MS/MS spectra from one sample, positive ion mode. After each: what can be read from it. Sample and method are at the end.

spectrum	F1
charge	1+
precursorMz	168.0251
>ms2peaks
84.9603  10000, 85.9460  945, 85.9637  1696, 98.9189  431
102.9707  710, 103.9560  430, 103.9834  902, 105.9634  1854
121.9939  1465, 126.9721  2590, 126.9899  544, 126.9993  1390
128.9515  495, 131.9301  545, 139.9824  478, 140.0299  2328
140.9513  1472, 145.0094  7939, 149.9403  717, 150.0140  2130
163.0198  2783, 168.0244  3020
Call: Likely inorganic or metal-containing ion. Eluted at 25.0 min.

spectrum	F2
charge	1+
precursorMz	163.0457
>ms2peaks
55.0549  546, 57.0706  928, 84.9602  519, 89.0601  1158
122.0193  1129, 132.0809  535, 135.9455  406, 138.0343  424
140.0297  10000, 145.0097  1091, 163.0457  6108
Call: Formula: undetermined. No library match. Eluted at 25.0 min.

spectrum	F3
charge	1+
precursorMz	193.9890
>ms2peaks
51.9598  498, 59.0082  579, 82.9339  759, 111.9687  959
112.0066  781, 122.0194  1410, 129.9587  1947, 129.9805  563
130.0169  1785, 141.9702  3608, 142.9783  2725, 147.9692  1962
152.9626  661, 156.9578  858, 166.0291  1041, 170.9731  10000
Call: Likely inorganic or metal-containing ion. Eluted at 25.0 min.

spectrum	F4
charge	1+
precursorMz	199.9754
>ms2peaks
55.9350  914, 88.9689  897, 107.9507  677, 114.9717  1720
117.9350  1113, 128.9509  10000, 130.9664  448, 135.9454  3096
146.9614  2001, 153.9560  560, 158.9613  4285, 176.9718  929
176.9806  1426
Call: Likely inorganic or metal-containing ion. Eluted at 25.0 min.

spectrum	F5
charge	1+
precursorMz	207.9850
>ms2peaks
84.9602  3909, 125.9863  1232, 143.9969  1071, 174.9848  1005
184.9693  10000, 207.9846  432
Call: Likely inorganic or metal-containing ion. Eluted at 25.0 min.

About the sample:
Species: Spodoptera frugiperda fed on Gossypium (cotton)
Acquired on: Q Exactive
Preparation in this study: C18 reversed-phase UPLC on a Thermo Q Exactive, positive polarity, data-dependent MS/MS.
Material: larval faeces
Method: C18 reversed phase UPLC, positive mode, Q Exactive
Dataset: Massive Cotton pos gutcontent faeces
